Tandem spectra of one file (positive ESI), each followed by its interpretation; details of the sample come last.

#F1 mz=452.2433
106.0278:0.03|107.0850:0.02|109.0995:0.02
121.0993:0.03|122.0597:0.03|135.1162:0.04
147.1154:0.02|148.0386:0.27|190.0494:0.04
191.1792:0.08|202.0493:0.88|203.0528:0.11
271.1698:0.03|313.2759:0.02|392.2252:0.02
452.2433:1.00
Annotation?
Tentatively GERI-BP001, CC(=O)OC1CCC2(C)C3Cc4c(cc(-c5cccnc5)oc4=O)OC3(C)CCC2C1(C)C (C27H33NO5, [M+H]+). Likely class: Naphthopyrans. Estimated probability 0.64. RT = 4.9 min.
Candidates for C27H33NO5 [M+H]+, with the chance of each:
  GERI-BP001, CC(=O)OC1CCC2(C)C3Cc4c(cc(-c5cccnc5)oc4=O)OC3(C)CCC2C1(C)C (0.64)
  COC(=O)C1CCC2(C)C3Cc4c(cc(-c5cccnc5)oc4=O)OC3(C)CCC2C1(C)C (0.04)
  none of these (0.32)
Fragment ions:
  452.2433 = C27H34NO5+ (precursor)
  202.0493 = C11H8NO3+
  191.1792 = C14H23+
  190.0494 = C10H8NO3+
  148.0386 = C8H6NO2+
  135.1162 = C10H15+

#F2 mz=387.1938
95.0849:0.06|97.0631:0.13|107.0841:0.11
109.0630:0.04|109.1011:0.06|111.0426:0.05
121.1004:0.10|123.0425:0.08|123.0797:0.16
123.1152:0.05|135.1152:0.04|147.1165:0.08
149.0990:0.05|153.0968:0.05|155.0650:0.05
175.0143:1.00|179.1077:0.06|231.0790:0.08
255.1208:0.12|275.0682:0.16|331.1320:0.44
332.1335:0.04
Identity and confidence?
By mass alone: 147.1165 C11H15+, 121.1004 C9H13+, 109.1011 C8H13+, 95.0849 C7H11+. RT = 4.5 min

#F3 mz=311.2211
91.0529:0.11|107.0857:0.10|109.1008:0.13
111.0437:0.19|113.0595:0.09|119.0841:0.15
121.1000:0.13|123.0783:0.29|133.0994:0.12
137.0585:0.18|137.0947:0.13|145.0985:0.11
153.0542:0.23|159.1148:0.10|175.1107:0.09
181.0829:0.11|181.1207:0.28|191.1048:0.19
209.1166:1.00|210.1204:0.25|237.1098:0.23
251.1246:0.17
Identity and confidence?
Best ion formula, uncertain: C18H31O4+. Estimated probability 0.84. RT = 4.3 min.
Fragment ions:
  209.1166 = C12H17O3+
  181.1207 = C11H17O2+
  153.0542 = C8H9O3+
  137.0947 = C9H13O+
  137.0585 = C8H9O2+
  121.1000 = C9H13+
  113.0595 = C6H9O2+
  111.0437 = C6H7O2+
  109.1008 = C8H13+
  107.0857 = C8H11+

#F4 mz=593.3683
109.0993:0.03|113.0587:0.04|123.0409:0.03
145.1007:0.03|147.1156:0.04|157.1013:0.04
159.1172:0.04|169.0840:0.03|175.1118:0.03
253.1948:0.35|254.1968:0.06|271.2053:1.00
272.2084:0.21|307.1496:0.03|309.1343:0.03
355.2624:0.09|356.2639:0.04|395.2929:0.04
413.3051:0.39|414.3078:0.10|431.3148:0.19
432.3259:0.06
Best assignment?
Tentatively CC1C2C(CC3C4CC=C5CC(O)CCC5(C)C4CCC32C)OC12CCC(C)(COC1OC(CO)C(O)C(O)C1O)O2 or a related isomer (C33H52O9, [M+H]+). Likely class: Steroids and steroid derivatives. Estimated probability 0.50. RT = 4.2 min.
Fragment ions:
  431.3148 = C27H43O4+
  413.3051 = C27H41O3+
  355.2624 = C24H35O2+
  271.2053 = C19H27O+
  253.1948 = C19H25+
  159.1172 = C12H15+
  113.0587 = C6H9O2+

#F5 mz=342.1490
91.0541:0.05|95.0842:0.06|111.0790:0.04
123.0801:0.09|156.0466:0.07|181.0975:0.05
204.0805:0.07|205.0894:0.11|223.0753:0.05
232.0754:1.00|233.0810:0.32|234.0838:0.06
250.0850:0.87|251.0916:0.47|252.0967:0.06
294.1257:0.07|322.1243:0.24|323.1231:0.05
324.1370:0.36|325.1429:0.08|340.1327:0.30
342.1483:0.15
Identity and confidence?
C23H20NO2+; most likely C23H19NO2 as [M+H]+. No structure assigned. Estimated probability 0.83. RT = 5.0 min.
Fragment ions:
  342.1483 = C23H20NO2+ (precursor)
  324.1370 = C23H18NO+ (loss of H2O)
  294.1257 = C22H16N+ (loss of CH4O2)
  250.0850 = C16H12NO2+ (loss of C7H8)
  232.0754 = C16H10NO+
  223.0753 = C15H11O2+
  204.0805 = C15H10N+
  95.0842 = C7H11+
  91.0541 = C7H7+

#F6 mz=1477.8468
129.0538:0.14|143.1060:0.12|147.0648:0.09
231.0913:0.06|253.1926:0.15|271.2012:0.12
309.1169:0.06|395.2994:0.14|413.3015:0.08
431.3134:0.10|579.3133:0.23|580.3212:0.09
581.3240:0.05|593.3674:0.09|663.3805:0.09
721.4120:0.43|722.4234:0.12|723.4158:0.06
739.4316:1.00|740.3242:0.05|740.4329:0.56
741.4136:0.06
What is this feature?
The ion is C78H125O26+. Another ion of the same compound would help confirm this. Some main peaks are unassigned, so the spectrum may be mixed. RT = 3.8 min

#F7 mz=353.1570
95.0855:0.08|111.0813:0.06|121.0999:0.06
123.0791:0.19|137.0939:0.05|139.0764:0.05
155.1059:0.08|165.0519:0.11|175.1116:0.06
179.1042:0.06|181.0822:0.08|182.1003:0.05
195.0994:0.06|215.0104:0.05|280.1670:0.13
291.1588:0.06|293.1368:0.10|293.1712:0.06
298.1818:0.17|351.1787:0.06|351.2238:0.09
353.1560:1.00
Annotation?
By mass alone: 121.0999 C9H13+, 95.0855 C7H11+. RT = 4.2 min

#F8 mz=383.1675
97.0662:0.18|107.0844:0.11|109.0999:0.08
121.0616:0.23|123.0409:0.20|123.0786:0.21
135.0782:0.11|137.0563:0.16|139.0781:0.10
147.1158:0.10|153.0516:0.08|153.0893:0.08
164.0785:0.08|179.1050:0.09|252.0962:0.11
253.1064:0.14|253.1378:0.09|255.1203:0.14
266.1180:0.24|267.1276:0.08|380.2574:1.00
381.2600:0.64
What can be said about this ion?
By mass alone: 147.1158 C11H15+, 107.0844 C8H11+. RT = 4.5 min

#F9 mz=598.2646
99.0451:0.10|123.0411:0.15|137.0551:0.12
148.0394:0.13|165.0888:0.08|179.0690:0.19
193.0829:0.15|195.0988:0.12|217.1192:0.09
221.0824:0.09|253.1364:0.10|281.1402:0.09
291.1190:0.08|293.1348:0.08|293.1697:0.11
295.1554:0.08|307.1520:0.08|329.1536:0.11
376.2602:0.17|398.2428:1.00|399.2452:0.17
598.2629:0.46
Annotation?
C32H40NO10+; most likely C32H39NO10 as [M+H]+. No structure assigned. This scan alone may not settle the call. Estimated probability 0.71. RT = 4.4 min.
Candidates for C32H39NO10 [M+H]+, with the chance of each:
  Pyripyropene B, CCC(=O)OCC1(C)C(OC(C)=O)CCC2(C)C1CC(OC(C)=O)C1(C)Oc3cc(-c4cccnc4)oc(=O)c3C(O)C21 (0.15)
  Pyripyropene D, CCC(=O)OC1CCC2(C)C(CC(OC(C)=O)C3(C)Oc4cc(-c5cccnc5)oc(=O)c4C(O)C23)C1(C)COC(C)=O (0.11)
  Pyripyropene C, CCC(=O)OC1CC2C(C)(COC(C)=O)C(OC(C)=O)CCC2(C)C2C(O)c3c(cc(-c4cccnc4)oc3=O)OC12C (0.05)
  COC1c2c(cc(-c3cccnc3)oc2=O)OC2(C)C(OC(C)=O)CC3C(C)(COC(C)=O)C(OC(C)=O)CCC3(C)C12 (0.04)
  CCC(=O)OCC1(COC(C)=O)C(OC(C)=O)CCC2(C)C3C(O)c4c(cc(-c5cccnc5)oc4=O)OC3(C)CCC21 (0.04)
  none of these (0.61)
Fragment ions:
  598.2629 = C32H40NO10+ (precursor)
  398.2428 = C25H34O4+•
  329.1536 = C23H21O2+
  307.1520 = C17H23O5+
  179.0690 = C10H11O3+
  148.0394 = C8H6NO2+

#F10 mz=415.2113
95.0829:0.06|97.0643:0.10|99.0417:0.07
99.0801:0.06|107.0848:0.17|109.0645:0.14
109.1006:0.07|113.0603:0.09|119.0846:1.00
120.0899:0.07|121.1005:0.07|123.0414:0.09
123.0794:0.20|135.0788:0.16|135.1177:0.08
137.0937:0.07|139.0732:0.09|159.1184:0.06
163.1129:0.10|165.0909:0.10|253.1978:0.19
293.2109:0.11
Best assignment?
The ion is C24H31O6+. This scan alone may not settle the call. Estimated probability 0.94. RT = 4.6 min.
Candidates, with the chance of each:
  COCC(Cc1ccc(OC)c(OC)c1)C(COC)Cc1cc(OC)c2c(c1)OCO2 as [M+H-H2O]+ (0.30)
  Dimethyldibenzylidene sorbitol, Cc1ccc(C2OC3COC(c4ccc(C)c(C)c4)OC3C(C(O)CO)O2)cc1C as [M+H]+ (0.11)
  none of these (0.59)
Fragment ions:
  165.0909 = C10H13O2+
  121.1005 = C9H13+
  119.0846 = C9H11+
  109.1006 = C8H13+
  109.0645 = C7H9O+
  107.0848 = C8H11+
  99.0801 = C6H11O+
  97.0643 = C6H9O+

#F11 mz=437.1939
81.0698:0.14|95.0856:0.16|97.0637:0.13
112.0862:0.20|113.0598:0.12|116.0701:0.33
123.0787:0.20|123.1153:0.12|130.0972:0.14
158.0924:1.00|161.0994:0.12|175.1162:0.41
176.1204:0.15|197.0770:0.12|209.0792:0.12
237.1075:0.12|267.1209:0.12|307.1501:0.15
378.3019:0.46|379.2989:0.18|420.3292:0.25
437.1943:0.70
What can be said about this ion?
Best ion formula, uncertain: C24H30NaO6+. This scan alone may not settle the call. RT = 4.6 min

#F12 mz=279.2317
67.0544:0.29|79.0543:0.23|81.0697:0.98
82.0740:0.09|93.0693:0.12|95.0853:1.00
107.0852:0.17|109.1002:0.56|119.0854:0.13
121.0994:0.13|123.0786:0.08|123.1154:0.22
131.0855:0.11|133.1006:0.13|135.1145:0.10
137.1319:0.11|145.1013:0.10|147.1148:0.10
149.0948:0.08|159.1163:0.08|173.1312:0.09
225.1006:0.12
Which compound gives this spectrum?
Probably FA 18:3, C18H30O2, as [M+H]+. Estimated probability 0.82. RT = 4.9 min.
Fragment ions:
  149.0948 = C10H13O+
  145.1013 = C11H13+
  137.1319 = C10H17+
  133.1006 = C10H13+
  131.0855 = C10H11+
  123.1154 = C9H15+
  119.0854 = C9H11+
  109.1002 = C8H13+
  107.0852 = C8H11+
  95.0853 = C7H11+
  93.0693 = C7H9+
  81.0697 = C6H9+
  79.0543 = C6H7+
  67.0544 = C5H7+

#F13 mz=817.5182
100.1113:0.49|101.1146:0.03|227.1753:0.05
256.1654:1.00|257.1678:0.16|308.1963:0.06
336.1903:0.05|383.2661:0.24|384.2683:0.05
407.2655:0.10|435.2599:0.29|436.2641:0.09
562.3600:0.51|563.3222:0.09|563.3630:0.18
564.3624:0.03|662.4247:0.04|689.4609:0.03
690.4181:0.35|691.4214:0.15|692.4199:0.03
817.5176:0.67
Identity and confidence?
Best ion formula, uncertain: C41H69N8O9+. Estimated probability 0.66. RT = 4.8 min.
Fragment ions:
  817.5176 = C41H69N8O9+ (precursor)
  308.1963 = C16H26N3O3+
  256.1654 = C12H22N3O3+
  227.1753 = C12H23N2O2+
  100.1113 = C6H14N+

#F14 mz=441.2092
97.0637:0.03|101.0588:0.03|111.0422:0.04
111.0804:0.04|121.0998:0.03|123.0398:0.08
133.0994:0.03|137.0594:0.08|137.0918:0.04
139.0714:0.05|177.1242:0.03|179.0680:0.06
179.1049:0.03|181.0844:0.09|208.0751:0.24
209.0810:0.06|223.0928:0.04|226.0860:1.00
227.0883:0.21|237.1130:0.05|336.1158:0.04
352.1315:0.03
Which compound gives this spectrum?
Best ion formula, uncertain: C20H34NaO9+. This scan alone may not settle the call. Some main peaks are unassigned, so the spectrum may be mixed. RT = 4.5 min

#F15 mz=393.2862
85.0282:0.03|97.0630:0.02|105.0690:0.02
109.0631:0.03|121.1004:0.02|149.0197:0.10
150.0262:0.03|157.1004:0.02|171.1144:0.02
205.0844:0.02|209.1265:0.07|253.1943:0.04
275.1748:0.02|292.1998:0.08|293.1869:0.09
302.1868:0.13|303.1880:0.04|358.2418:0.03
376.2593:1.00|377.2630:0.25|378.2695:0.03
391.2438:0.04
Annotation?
Tentatively CC(C)(C)C(=O)Nc1cc(NC(=O)C(C)(C)C)cc(NC(=O)C(C)(C)C)c1 (C21H33N3O3, [M+NH4]+). Estimated probability 0.64. RT = 4.4 min.
Candidates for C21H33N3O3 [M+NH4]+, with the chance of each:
  CC(C)(C)C(=O)Nc1cc(NC(=O)C(C)(C)C)cc(NC(=O)C(C)(C)C)c1 (0.64)
  N-[3,5-bis(2-methylbutanoylamino)phenyl]-2-methylbutanamide, CCC(C)C(=O)Nc1cc(NC(=O)C(C)CC)cc(NC(=O)C(C)CC)c1 (0.05)
  none of these (0.31)
Fragment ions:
  376.2593 = C21H34N3O3+ (loss of NH3)
  302.1868 = C19H26O3+•
  292.1998 = C16H26N3O2+
  253.1943 = C19H25+

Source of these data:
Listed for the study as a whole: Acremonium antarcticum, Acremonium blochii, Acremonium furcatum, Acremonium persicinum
Acquired on: impact HD
Preparation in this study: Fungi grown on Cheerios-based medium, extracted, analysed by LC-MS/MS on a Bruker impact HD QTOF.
Run details: method: LC-MS/MS, Bruker impact HD; medium: Cheerios-based medium
Project: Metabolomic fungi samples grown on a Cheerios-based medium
